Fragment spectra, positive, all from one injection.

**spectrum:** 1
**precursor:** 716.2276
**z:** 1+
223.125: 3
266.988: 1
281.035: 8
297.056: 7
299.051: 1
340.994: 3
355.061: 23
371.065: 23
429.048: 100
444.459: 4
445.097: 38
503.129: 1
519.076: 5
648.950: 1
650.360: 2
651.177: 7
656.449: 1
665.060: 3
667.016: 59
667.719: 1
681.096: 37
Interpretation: Reads as siloxane background ion. This scan alone may not settle the call. Estimated probability 0.93. Retention 15.1 min.

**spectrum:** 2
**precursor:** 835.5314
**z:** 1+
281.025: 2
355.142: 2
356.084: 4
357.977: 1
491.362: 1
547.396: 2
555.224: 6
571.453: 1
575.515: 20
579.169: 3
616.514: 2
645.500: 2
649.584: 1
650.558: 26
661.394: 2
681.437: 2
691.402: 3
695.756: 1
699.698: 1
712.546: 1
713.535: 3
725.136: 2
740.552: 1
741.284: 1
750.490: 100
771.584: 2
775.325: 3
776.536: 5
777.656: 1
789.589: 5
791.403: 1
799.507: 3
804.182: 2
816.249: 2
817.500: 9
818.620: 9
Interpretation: Ion formula probably C48H76NaO10+. This scan alone may not settle the call. Retention 15.2 min.

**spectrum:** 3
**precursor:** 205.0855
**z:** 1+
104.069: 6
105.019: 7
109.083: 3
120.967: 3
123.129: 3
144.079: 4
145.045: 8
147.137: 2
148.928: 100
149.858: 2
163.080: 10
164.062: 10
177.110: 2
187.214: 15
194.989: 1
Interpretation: Ion formula probably C12H13O3+. This scan alone may not settle the call. Some main peaks are unassigned, so the spectrum may be mixed. Retention 15.2 min.

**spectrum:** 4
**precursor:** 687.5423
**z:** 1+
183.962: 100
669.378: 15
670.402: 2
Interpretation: Composition C38H76N2O6P+; not identified further. This scan alone may not settle the call. Some main peaks are unassigned, so the spectrum may be mixed. Retention 15.3 min.

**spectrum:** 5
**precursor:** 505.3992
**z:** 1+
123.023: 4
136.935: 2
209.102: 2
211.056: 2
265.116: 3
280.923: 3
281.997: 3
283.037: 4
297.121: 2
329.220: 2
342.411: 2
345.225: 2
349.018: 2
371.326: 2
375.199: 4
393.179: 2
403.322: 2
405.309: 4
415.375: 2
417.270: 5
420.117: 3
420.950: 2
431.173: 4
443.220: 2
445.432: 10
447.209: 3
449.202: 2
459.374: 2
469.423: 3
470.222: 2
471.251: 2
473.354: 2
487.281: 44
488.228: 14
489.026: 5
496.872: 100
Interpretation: Ion formula probably C30H53N2O4+. This scan alone may not settle the call. Some main peaks are unassigned, so the spectrum may be mixed. Retention 15.4 min.

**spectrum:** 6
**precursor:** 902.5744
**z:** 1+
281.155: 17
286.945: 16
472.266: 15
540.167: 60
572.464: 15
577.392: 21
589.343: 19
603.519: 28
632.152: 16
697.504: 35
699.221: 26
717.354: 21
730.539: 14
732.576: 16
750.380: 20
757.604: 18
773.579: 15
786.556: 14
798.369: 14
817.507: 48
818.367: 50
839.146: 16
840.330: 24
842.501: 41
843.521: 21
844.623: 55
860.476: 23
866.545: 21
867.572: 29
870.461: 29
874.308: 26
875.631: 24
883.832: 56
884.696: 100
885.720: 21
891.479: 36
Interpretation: Composition C47H85NO13P+; not identified further. This ion alone may not settle the call. Retention 15.5 min.

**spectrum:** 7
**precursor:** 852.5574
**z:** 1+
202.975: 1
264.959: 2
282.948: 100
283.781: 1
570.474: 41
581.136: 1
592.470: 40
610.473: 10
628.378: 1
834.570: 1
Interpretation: Ion formula probably C43H83NO13P+. This ion alone may not settle the call. Estimated probability 0.72. Retention 15.5 min.

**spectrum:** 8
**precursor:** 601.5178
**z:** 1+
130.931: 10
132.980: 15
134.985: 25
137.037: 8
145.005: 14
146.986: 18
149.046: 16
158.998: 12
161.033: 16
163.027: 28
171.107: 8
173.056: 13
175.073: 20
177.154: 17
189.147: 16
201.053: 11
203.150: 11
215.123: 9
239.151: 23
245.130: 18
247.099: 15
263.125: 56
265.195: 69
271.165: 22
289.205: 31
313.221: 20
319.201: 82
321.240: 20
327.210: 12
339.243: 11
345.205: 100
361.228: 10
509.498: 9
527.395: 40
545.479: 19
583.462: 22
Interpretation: Ion formula probably C39H69O4+. This scan alone may not settle the call. Some main peaks are unassigned, so the spectrum may be mixed. Retention 15.7 min.

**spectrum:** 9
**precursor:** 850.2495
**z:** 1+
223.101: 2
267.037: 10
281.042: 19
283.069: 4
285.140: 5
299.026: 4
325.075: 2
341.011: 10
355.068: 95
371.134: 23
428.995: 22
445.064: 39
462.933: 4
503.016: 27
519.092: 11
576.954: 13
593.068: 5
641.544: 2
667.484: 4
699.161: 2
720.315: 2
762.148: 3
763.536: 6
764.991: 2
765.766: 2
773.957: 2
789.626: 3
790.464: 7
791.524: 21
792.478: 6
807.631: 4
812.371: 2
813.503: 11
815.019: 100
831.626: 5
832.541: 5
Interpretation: Reads as siloxane background ion. This scan alone may not settle the call. Estimated probability 0.93. Retention 15.7 min.

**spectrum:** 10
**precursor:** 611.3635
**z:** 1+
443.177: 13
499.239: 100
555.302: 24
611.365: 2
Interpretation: Mass differences fit C4H8 to 555.302. Ion formula probably C40H52O3P+. Likely class: Benzene and substituted derivatives. Estimated probability 0.66. Retention 15.7 min.
Candidates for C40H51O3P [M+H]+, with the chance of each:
CC(C)(C)c1ccc(OP(Oc2ccc(-c3ccccc3)cc2)Oc2ccc(C(C)(C)C)cc2C(C)(C)C)c(C(C)(C)C)c1 (in silico): 10%
none of these: 90%

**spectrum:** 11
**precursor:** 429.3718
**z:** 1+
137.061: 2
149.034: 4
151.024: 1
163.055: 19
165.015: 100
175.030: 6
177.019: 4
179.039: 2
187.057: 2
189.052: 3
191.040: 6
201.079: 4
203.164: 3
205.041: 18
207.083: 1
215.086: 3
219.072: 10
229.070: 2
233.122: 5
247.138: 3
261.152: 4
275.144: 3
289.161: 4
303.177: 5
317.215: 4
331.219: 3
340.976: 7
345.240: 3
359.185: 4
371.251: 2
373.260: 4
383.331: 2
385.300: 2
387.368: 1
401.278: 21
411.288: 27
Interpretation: Composition C29H49O2+; not identified further. This scan alone may not settle the call. Some main peaks are unassigned, so the spectrum may be mixed. Retention 15.7 min.

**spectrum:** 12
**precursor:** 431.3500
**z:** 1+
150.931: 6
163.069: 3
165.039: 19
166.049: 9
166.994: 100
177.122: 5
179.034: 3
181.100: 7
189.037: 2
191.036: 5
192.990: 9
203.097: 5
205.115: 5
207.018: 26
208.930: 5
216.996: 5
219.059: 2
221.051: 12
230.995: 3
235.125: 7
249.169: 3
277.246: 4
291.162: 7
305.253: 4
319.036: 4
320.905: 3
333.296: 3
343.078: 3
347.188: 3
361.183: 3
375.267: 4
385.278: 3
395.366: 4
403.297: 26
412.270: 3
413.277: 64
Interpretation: Composition C28H47O3+; not identified further. This scan alone may not settle the call. Some main peaks are unassigned, so the spectrum may be mixed. Retention 15.8 min.

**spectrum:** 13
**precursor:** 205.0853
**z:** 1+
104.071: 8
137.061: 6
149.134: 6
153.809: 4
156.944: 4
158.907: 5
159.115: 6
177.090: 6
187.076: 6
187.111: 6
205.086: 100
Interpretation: Mass differences fit H2O to 187.076, CO to 177.090. Ion formula probably C12H13O3+. Retention 15.9 min.

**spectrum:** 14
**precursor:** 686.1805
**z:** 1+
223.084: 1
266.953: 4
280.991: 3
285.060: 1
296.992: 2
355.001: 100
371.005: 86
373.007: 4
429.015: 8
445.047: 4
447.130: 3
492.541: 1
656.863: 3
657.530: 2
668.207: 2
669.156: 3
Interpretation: Reads as siloxane background ion. This scan alone may not settle the call. Estimated probability 0.93. Retention 15.9 min.

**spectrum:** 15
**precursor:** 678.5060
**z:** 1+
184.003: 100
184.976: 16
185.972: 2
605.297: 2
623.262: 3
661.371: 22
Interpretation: Composition C36H73NO8P+; not identified further. This scan alone may not settle the call. Retention 16.0 min.

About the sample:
Species: Homo sapiens
MS platform: LTQ Velos ETD
Material: blood plasma
Method: LC-MS/MS lipidomics, positive mode
Clinical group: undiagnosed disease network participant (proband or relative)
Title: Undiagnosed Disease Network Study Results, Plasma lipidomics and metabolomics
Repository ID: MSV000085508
